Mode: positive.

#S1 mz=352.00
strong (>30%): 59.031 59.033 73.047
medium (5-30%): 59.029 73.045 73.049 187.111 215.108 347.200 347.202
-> Unassigned. Retention 409 s.

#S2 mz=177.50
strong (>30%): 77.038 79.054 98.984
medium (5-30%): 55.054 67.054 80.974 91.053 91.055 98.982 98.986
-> No annotation. Retention 409 s.

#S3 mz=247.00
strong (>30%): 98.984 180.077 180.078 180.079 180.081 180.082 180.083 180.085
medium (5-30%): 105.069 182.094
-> Not annotated. Retention 418 s.

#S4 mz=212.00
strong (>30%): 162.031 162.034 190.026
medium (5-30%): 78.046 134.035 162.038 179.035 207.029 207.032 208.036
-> No annotation. Retention 430 s.

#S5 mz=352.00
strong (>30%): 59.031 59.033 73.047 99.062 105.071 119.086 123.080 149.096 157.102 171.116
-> By mass alone: 119.086 C9H11+. Retention 495 s.

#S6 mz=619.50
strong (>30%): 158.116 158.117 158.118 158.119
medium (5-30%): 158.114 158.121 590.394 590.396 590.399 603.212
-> By mass alone: 158.118 C8H16NO2+. Retention 524 s.

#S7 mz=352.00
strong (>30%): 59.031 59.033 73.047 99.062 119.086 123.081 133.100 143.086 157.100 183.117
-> By mass alone: 143.086 C11H11+, 123.081 C8H11O+, 119.086 C9H11+. Retention 542 s.

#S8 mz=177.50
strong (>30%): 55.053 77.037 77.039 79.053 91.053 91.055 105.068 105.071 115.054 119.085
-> Unknown. Retention 570 s.

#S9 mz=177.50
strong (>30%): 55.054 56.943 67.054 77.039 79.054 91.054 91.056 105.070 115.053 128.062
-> Unknown. Retention 648 s.

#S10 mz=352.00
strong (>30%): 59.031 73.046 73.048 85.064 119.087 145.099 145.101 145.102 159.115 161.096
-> Not annotated. Retention 671 s.

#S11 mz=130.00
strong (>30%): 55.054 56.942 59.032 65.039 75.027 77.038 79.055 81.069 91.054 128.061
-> No confident match or formula. Retention 728 s.

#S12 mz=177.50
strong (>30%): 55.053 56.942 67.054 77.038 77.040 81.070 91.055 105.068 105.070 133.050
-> Unassigned. Retention 765 s.

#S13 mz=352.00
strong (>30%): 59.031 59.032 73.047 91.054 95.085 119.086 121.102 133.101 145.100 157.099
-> By mass alone: 119.086 C9H11+. Retention 852 s.

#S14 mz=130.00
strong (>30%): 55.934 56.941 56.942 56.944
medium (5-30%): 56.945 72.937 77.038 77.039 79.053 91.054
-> Unassigned. Retention 877 s.

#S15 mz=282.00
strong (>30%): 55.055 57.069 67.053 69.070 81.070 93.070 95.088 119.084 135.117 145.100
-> By mass alone: 81.070 C6H9+, 69.070 C5H9+, 55.055 C4H7+. Retention 880 s.

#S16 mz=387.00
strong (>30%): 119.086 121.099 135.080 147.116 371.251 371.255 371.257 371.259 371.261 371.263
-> By mass alone: 119.086 C9H11+. Retention 881 s.

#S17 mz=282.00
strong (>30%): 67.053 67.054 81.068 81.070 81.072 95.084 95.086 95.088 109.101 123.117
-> By mass alone: 81.070 C6H9+, 67.054 C5H7+. Retention 917 s.

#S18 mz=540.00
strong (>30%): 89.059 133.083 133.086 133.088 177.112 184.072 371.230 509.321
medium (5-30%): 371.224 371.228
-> Not annotated. Retention 934 s.

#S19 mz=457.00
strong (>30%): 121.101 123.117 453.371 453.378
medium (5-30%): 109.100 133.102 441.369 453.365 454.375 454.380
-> By mass alone: 123.117 C9H15+. Retention 1029 s.

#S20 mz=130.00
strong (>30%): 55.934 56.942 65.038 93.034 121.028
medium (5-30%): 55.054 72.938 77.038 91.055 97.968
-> Unknown. Retention 1045 s.

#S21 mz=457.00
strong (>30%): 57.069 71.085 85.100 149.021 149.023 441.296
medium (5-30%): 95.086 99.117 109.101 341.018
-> By mass alone: 149.023 C8H5O3+, 109.101 C8H13+, 99.117 C7H15+, 95.086 C7H11+, 57.069 C4H9+. Retention 1084 s.

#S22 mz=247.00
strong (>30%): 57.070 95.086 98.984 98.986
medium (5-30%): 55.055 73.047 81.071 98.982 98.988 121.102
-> By mass alone: 55.055 C4H7+. Retention 1102 s.

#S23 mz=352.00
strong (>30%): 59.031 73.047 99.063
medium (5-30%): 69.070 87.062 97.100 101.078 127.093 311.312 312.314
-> By mass alone: 69.070 C5H9+. Retention 1210 s.

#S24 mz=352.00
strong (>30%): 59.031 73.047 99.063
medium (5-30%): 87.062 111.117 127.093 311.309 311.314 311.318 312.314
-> By mass alone: 111.117 C8H15+. Retention 1374 s.

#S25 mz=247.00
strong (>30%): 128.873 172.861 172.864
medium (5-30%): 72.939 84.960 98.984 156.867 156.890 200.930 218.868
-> Reads as inorganic or metal-containing ion. This scan alone may not settle the call. (p = 0.78). Retention 1393 s.

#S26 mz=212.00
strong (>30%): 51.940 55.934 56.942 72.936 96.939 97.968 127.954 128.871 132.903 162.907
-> Reads as inorganic or metal-containing ion. This scan alone may not settle the call. (p = 0.78). Retention 1393 s.

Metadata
Organism listed for the study: Water
Material: river water passive sampler extract
Method: in-house method, reversed-phase LC-HRMS
Tags: Network
Repository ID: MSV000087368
